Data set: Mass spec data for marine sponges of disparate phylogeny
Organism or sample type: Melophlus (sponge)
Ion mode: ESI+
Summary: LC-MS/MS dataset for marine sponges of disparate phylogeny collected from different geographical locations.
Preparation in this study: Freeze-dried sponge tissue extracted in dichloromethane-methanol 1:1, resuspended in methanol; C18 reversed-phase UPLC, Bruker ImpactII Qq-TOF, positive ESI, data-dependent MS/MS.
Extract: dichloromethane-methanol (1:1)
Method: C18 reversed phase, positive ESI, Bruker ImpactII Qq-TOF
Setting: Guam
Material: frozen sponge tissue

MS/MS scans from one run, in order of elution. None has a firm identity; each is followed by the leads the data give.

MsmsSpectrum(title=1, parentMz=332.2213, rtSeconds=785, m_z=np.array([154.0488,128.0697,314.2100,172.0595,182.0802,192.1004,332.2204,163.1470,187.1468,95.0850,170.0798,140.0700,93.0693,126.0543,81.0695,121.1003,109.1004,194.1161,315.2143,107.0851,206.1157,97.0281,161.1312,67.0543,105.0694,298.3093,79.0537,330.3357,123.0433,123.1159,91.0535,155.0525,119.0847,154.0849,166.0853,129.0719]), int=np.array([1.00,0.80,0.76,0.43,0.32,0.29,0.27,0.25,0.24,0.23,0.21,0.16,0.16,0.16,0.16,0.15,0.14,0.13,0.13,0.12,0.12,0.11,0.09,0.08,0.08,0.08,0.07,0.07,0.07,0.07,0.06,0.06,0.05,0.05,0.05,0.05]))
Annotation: Composition C20H30NO3+; not identified further. Estimated probability 1.00.
Fragment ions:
- m/z 67.0543 C5H7+
- m/z 79.0537 C6H7+
- m/z 81.0695 C6H9+
- m/z 91.0535 C7H7+
- m/z 93.0693 C7H9+
- m/z 95.0850 C7H11+
- m/z 97.0281 C5H5O2+
- m/z 105.0694 C8H9+
- m/z 107.0851 C8H11+
- m/z 109.1004 C8H13+
- m/z 119.0847 C9H11+
- m/z 121.1003 C9H13+
- m/z 123.0433 C7H7O2+
- m/z 123.1159 C9H15+
- m/z 126.0543 C6H8NO2+
- m/z 128.0697 C6H10NO2+
- m/z 140.0700 C7H10NO2+
- m/z 166.0853 C9H12NO2+
- m/z 182.0802 C9H12NO3+
- m/z 314.2100 C20H28NO2+ (H2O lost)
- m/z 332.2204 C20H30NO3+ precursor

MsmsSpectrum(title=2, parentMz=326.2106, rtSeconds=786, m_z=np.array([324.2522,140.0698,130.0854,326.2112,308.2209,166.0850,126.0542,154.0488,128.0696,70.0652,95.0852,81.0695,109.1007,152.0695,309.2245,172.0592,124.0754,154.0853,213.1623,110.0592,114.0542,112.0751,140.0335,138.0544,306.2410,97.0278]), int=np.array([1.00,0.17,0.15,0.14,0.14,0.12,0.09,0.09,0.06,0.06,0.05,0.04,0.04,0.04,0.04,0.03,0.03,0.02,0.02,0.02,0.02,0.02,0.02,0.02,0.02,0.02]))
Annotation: Small ions: 95.0852 C7H11+, 70.0652 C4H8N+.

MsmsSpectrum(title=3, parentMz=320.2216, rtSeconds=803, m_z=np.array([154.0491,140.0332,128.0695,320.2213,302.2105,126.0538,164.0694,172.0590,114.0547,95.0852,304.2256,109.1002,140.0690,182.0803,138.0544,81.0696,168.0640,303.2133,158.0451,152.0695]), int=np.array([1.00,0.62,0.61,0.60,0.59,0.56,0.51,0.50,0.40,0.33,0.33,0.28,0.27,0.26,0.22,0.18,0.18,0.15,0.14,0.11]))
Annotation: Precursor loses H2O to 302.2105. Small ions: 114.0547 C5H8NO2+, 109.1002 C8H13+, 95.0852 C7H11+, 81.0696 C6H9+.

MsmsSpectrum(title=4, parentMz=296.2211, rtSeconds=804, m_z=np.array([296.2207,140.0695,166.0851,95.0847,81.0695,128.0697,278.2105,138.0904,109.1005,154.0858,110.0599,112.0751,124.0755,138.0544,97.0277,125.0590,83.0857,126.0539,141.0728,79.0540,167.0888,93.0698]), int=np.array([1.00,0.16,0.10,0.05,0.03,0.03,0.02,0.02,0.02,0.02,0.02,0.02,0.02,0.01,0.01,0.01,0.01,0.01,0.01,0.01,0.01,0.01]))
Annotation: C17H30NO3+; most likely C17H29NO3 as [M+H]+. No structure assigned.

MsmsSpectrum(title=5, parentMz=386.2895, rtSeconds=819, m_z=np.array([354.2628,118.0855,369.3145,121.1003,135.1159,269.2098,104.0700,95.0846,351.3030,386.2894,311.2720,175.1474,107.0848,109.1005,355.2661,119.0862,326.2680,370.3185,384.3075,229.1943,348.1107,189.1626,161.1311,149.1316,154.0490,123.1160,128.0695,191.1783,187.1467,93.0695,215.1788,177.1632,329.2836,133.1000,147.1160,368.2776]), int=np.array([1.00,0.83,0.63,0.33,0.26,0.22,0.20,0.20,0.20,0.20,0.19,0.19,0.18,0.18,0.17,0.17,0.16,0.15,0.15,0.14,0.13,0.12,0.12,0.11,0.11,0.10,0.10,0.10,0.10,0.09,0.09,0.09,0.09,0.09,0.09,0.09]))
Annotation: C21H40NO5+; most likely C21H39NO5 as [M+H]+. No structure assigned. Estimated probability 0.77.
Fragment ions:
- m/z 93.0695 C7H9+
- m/z 95.0846 C7H11+
- m/z 104.0700 C4H10NO2+
- m/z 107.0848 C8H11+
- m/z 109.1005 C8H13+
- m/z 118.0855 C5H12NO2+
- m/z 121.1003 C9H13+
- m/z 123.1160 C9H15+
- m/z 135.1159 C10H15+
- m/z 147.1160 C11H15+
- m/z 149.1316 C11H17+
- m/z 154.0490 C7H8NO3+
- m/z 175.1474 C13H19+
- m/z 177.1632 C13H21+
- m/z 191.1783 C14H23+
- m/z 269.2098 C16H29O3+
- m/z 326.2680 C19H36NO3+ (C2H4O2 lost)
- m/z 354.2628 C20H36NO4+ (CH4O lost)
- m/z 368.2776 C21H38NO4+ (H2O lost)
- m/z 386.2894 C21H40NO5+ precursor

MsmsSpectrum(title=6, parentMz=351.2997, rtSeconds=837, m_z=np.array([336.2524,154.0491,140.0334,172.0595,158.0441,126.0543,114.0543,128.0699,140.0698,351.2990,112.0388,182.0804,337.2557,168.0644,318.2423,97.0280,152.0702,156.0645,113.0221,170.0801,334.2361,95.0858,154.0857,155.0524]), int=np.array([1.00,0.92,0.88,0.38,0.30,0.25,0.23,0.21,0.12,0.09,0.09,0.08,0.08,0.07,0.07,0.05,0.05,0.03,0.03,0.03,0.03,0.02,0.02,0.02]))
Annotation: Small ions: 140.0334 C6H6NO3+, 114.0543 C5H8NO2+, 112.0388 C5H6NO2+.

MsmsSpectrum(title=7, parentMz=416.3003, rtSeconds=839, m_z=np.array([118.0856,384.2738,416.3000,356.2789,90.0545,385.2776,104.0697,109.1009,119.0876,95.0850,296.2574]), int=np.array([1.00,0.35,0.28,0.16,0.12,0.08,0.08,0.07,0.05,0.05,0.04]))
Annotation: Tentative composition C22H42NO6+. Estimated probability 0.77.
Fragment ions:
- m/z 90.0545 C3H8NO2+
- m/z 95.0850 C7H11+
- m/z 104.0697 C4H10NO2+
- m/z 109.1009 C8H13+
- m/z 118.0856 C5H12NO2+
- m/z 356.2789 C20H38NO4+ (C2H4O2 lost)
- m/z 384.2738 C21H38NO5+ (CH4O lost)
- m/z 416.3000 C22H42NO6+ precursor
Possible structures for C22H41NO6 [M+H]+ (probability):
- CCCCCCCCCCCC(=O)OCC(COC(C)=O)OC(=O)CCN(C)C (12%)
- something else (88%)

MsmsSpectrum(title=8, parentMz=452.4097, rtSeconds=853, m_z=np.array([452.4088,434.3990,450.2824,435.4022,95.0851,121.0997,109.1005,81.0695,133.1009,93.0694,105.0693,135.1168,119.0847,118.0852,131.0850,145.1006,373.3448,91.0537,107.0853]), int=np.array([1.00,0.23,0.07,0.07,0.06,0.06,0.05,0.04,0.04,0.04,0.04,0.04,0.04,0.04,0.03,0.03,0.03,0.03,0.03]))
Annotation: Tentative composition C28H54NO3+. Estimated probability 0.80.
Fragment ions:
- m/z 81.0695 C6H9+
- m/z 91.0537 C7H7+
- m/z 93.0694 C7H9+
- m/z 95.0851 C7H11+
- m/z 105.0693 C8H9+
- m/z 107.0853 C8H11+
- m/z 109.1005 C8H13+
- m/z 119.0847 C9H11+
- m/z 131.0850 C10H11+
- m/z 133.1009 C10H13+
- m/z 135.1168 C10H15+
- m/z 145.1006 C11H13+
- m/z 373.3448 C26H45O+ (C2H9NO2 lost)
- m/z 434.3990 C28H52NO2+ (H2O lost)
- m/z 452.4088 C28H54NO3+ precursor
